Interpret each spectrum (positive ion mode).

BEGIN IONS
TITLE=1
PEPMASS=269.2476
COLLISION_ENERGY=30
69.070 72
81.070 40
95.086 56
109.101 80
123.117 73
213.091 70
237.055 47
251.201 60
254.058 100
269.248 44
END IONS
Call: C17H33O2+; most likely C17H32O2 as [M+H]+. No structure assigned. The spectrum may be mixed. Retention 75 s.
Annotated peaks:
  69.070 = C5H9+
  81.070 = C6H9+
  95.086 = C7H11+
  109.101 = C8H13+
  123.117 = C9H15+
  269.248 = C17H33O2+ precursor
Ranked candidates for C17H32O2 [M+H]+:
  16% CC(O)CC1C(C)(O)CCC2C(C)(C)CCCC21C
  84% none of these

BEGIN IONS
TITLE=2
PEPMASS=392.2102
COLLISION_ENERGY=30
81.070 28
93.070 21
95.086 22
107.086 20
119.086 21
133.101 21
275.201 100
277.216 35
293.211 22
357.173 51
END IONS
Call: C18H34NO6S+; most likely C18H30O6S as [M+NH4]+. No structure assigned. Retention 90 s.
Annotated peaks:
  81.070 = C6H9+
  93.070 = C7H9+
  95.086 = C7H11+
  107.086 = C8H11+
  119.086 = C9H11+
  133.101 = C10H13+
  293.211 = C18H29O3+ loss of H5NO3S
  357.173 = C18H29O5S+ loss of H2O + NH3

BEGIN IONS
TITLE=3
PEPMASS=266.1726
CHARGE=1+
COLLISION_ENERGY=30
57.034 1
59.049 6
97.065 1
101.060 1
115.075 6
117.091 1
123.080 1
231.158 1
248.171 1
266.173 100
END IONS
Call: Low-mass fragments fit 117.091 C6H13O2+, 115.075 C6H11O2+, 101.060 C5H9O2+, 97.065 C6H9O+, 59.049 C3H7O+, 57.034 C3H5O+. Formula candidates: C13H25NNaO3+ 0.26. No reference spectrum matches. Retention 84 s.

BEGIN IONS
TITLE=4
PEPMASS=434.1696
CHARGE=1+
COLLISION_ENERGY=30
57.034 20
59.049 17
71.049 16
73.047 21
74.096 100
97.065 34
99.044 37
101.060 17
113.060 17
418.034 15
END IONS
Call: Low-mass fragments fit 113.060 C6H9O2+, 101.060 C5H9O2+, 99.044 C5H7O2+, 97.065 C6H9O+, 74.096 C4H12N+, 71.049 C4H7O+, 59.049 C3H7O+, 57.034 C3H5O+. No confident formula. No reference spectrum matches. The spectrum may be mixed. Retention 74 s.

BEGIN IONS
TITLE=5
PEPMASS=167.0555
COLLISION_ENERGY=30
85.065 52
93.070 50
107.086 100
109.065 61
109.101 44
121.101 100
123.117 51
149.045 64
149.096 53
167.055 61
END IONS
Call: Mass differences fit H2O to 149.045. Low-mass fragments fit 149.045 C5H9O5+. No confident formula. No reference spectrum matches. The spectrum may be mixed. Retention 76 s.

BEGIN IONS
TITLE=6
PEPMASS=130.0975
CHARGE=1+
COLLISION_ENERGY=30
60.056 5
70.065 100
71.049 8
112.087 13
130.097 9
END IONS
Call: C5H12N3O+; most likely C5H11N3O as [M+H]+. No structure assigned. Retention 224 s.
Annotated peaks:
  70.065 = C4H8N+ loss of CH4N2O
  71.049 = C4H7O+ loss of CH5N3
  112.087 = C5H10N3+ loss of H2O
  130.097 = C5H12N3O+ precursor
Ranked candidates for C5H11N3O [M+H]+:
  21% 4-guanidinobutanal, N=C(N)NCCCC=O
  15% 2-hydroxypyrrolidine-1-carboximidamide, N=C(N)N1CCCC1O
  64% none of these

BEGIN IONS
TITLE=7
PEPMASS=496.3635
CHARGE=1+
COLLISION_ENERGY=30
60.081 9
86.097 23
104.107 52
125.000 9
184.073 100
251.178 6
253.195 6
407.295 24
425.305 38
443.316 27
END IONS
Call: Low-mass fragments fit 104.107 C5H14NO+, 86.097 C5H12N+, 60.081 C3H10N+. No confident formula. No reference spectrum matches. Retention 91 s.

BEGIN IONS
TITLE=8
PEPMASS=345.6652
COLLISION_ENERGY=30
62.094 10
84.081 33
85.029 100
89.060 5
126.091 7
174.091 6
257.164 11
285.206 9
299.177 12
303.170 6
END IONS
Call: Low-mass fragments fit 126.091 C7H12NO+, 85.029 C4H5O2+, 84.081 C5H10N+. No confident formula. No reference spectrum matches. The spectrum may be mixed. Retention 109 s.

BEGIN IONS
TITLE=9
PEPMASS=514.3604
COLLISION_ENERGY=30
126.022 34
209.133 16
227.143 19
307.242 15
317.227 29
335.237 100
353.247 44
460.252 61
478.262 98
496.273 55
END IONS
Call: No confident formula. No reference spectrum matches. The spectrum may be mixed. Retention 196 s.

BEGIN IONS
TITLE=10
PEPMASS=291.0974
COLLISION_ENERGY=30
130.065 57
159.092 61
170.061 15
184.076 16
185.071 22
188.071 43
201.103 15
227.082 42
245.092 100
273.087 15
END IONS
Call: Tentatively Malonyltryptophan, O=C(O)CC(=O)NC(Cc1c[nH]c2ccccc12)C(=O)O (C14H14N2O5, [M+H]+). Likely class: Carboxylic acids and derivatives. Retention 183 s.
Annotated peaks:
  130.065 = C9H8N+
  159.092 = C10H11N2+
  170.061 = C11H8NO+
  184.076 = C12H10NO+
  185.071 = C11H9N2O+
  188.071 = C11H10NO2+
  201.103 = C12H13N2O+ loss of C2H2O4
  227.082 = C13H11N2O2+ loss of CH2O2 + H2O
  245.092 = C13H13N2O3+ loss of CH2O2
  273.087 = C14H13N2O4+ loss of H2O
Ranked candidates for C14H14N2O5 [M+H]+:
  68% Malonyltryptophan, O=C(O)CC(=O)NC(Cc1c[nH]c2ccccc12)C(=O)O
  32% none of these

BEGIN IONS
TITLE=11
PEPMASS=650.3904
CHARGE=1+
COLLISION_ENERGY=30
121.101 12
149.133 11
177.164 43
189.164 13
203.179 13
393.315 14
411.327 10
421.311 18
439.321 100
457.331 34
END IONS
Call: C35H56NO10+; most likely C35H52O10 as [M+NH4]+. No structure assigned. Retention 141 s.
Annotated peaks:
  121.101 = C9H13+
  149.133 = C11H17+
  177.164 = C13H21+
  189.164 = C14H21+
  203.179 = C15H23+
  393.315 = C28H41O+
  411.327 = C28H43O2+
  421.311 = C29H41O2+
  439.321 = C29H43O3+
  457.331 = C29H45O4+

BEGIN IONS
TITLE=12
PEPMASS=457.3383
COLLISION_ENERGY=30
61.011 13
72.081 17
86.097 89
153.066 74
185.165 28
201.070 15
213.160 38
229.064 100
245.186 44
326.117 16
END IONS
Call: C23H45N4O5+; most likely C23H44N4O5 as [M+H]+. No structure assigned. Retention 152 s.
Annotated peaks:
  72.081 = C4H10N+
  86.097 = C5H12N+
  153.066 = C7H9N2O2+
  185.165 = C10H21N2O+
  201.070 = C16H9+
  213.160 = C11H21N2O2+
  245.186 = C12H25N2O3+

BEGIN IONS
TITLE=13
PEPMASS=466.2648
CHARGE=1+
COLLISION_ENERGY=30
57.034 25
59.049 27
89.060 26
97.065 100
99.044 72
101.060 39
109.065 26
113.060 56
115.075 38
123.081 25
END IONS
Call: C21H40NO10+; most likely C21H36O10 as [M+NH4]+. No structure assigned. Retention 79 s.
Annotated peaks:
  57.034 = C3H5O+
  59.049 = C3H7O+
  89.060 = C4H9O2+
  97.065 = C6H9O+
  99.044 = C5H7O2+
  101.060 = C5H9O2+
  109.065 = C7H9O+
  113.060 = C6H9O2+
  115.075 = C6H11O2+
  123.081 = C8H11O+

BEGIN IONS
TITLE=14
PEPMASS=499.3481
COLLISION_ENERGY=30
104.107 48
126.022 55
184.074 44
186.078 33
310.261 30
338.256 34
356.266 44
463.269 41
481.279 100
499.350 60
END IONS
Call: Low-mass fragments fit 104.107 C5H14NO+. No confident formula. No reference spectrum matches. The spectrum may be mixed. Retention 135 s.

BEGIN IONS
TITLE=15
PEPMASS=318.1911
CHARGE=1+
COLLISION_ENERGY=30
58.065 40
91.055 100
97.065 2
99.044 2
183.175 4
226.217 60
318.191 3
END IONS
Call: Composition C15H28NO6+; not identified further. A better scan would help confirm this. Retention 87 s.
Annotated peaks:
  91.055 = C7H7+
  183.175 = C12H23O+
  318.191 = C15H28NO6+ precursor

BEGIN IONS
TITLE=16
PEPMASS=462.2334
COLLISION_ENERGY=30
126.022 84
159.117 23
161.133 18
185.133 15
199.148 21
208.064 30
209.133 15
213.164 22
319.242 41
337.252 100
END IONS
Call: Tentative composition C21H36NO10+. The call may need more than this one scan. The spectrum may be mixed. Retention 203 s.

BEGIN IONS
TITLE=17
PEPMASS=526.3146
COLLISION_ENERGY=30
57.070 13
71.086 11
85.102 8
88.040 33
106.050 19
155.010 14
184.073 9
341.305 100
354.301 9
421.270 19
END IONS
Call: Tentatively the lipid LPS 18:0 (C24H48NO9P, [M+H]+). Retention 99 s.
Annotated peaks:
  57.070 = C4H9+
  71.086 = C5H11+
  85.102 = C6H13+
  88.040 = C3H6NO2+
  106.050 = C3H8NO3+
  155.010 = C3H8O5P+
  184.073 = C5H15NO4P+
  341.305 = C21H41O3+
  354.301 = C21H40NO3+

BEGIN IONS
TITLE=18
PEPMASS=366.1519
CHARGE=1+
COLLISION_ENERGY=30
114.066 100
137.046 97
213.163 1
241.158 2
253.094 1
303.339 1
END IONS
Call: Low-mass fragments fit 137.046 C5H5N4O+, 114.066 C4H8N3O+. No confident formula. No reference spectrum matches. Retention 206 s.

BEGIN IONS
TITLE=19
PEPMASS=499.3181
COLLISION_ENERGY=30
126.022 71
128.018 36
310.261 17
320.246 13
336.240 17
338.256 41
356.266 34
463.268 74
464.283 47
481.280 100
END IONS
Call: No confident formula. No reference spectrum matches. The spectrum may be mixed. Retention 99 s.

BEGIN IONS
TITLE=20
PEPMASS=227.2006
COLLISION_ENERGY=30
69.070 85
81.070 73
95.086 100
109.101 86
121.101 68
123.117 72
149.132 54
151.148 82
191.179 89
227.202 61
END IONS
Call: C14H27O2+; most likely C14H26O2 as [M+H]+. No structure assigned. Retention 74 s.
Annotated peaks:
  69.070 = C5H9+
  81.070 = C6H9+
  95.086 = C7H11+
  109.101 = C8H13+
  121.101 = C9H13+
  123.117 = C9H15+
  149.132 = C11H17+ loss of C3H10O2
  151.148 = C11H19+ loss of C3H8O2
  191.179 = C14H23+ loss of 2 H2O
  227.202 = C14H27O2+ precursor

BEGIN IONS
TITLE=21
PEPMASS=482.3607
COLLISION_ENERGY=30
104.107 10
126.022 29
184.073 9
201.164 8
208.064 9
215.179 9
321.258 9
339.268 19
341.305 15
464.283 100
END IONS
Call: Tentative composition C24H53NO6P+. The call may need more than this one scan. Some main peaks are unassigned, so the spectrum may be mixed. The spectrum may be mixed. Retention 137 s.

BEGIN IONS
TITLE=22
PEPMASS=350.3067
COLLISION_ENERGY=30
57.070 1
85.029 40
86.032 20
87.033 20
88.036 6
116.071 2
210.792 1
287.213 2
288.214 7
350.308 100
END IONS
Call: Low-mass fragments fit 116.071 C5H10NO2+, 85.029 C4H5O2+. No confident formula. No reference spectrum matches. Retention 108 s.

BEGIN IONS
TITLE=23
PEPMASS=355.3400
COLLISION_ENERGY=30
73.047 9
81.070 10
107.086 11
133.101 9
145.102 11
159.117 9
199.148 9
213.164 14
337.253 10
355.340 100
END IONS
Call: Low-mass fragments fit 145.102 C11H13+, 133.101 C10H13+, 107.086 C8H11+. No confident formula. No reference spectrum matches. Retention 91 s.

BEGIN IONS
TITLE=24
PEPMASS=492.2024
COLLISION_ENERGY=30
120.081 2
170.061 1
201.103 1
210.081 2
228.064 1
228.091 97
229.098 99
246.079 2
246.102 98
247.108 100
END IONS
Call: No confident formula. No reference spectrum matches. Retention 111 s.

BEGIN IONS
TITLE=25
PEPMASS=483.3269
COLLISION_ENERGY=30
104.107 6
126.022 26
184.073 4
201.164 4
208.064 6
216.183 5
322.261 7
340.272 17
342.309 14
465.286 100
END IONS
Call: Low-mass fragments fit 104.107 C5H14NO+. No confident formula. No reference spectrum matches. The spectrum may be mixed. Retention 138 s.

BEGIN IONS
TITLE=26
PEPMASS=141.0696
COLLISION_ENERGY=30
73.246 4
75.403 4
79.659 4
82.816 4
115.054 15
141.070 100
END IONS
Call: Tentative composition C11H9+. A better scan would help confirm this. Retention 220 s.

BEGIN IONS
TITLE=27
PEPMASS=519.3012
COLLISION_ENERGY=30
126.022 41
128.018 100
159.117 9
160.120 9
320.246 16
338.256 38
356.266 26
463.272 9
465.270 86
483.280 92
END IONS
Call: Mass differences fit 2 H2O to 483.280, 3 H2O to 465.270. Low-mass fragments fit 159.117 C12H15+. No confident formula. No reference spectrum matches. Retention 190 s.

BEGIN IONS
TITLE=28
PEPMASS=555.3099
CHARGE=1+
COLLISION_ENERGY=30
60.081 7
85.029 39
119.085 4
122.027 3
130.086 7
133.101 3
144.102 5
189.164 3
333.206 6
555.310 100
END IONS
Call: Tentative composition C28H47N2O7S+. This ion alone may not settle the call. Retention 159 s.
Annotated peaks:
  60.081 = C3H10N+
  85.029 = C4H5O2+
  119.085 = C9H11+
  122.027 = C3H8NO2S+
  130.086 = C6H12NO2+
  133.101 = C10H13+
  144.102 = C7H14NO2+
  189.164 = C14H21+
  333.206 = C20H29O4+
  555.310 = C28H47N2O7S+ precursor

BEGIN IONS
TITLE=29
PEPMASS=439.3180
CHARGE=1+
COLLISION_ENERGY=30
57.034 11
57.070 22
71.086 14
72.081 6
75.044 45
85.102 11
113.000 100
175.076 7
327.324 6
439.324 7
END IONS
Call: [M+H]+ of C22H47O6P; a weak lead is mLPA(O-18:0), CCCCCCCCCCCCCCCCCCOCC(O)COP(=O)(O)OC or something close to it. Likely class: Glycerophospholipids. Retention 106 s.
Annotated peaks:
  57.034 = C3H5O+
  57.070 = C4H9+
  71.086 = C5H11+
  75.044 = C3H7O2+
  85.102 = C6H13+
  113.000 = CH6O4P+
  439.324 = C22H48O6P+ precursor
Ranked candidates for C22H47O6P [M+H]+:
  69% mLPA(O-18:0), CCCCCCCCCCCCCCCCCCOCC(O)COP(=O)(O)OC
  31% none of these

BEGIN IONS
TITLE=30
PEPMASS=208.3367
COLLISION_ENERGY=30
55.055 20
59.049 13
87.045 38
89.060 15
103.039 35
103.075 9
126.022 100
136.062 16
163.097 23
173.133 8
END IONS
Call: No confident formula. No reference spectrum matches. Retention 195 s.

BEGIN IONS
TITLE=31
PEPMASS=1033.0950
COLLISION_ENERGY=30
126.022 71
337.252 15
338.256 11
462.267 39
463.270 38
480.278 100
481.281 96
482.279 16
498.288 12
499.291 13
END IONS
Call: No confident formula. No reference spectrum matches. The spectrum may be mixed. Retention 182 s.

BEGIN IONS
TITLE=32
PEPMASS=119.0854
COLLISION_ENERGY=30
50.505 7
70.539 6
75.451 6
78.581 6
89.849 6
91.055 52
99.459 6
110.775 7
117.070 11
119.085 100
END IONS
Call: Composition C9H11+; not identified further. Retention 216 s.

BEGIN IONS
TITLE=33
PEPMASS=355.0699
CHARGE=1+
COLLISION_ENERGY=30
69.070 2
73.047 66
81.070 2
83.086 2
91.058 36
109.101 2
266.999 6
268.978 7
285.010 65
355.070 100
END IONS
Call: Likely siloxane background ion. Retention 77 s.

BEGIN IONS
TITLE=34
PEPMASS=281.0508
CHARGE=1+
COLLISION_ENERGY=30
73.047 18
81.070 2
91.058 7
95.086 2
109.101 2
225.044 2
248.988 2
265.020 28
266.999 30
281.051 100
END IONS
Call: Likely siloxane background ion. Retention 76 s.

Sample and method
Acquired on: Thermo Q Exactive HF hybrid Orbitrap
Preparation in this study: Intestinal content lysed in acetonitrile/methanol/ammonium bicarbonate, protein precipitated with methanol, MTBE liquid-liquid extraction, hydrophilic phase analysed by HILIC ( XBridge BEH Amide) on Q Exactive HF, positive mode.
This injection: run type: pooled QC; material: Feces; chromatography: HILIC; XBridge BEH Amide (100 x 2.1mm,2.5um)
Dataset: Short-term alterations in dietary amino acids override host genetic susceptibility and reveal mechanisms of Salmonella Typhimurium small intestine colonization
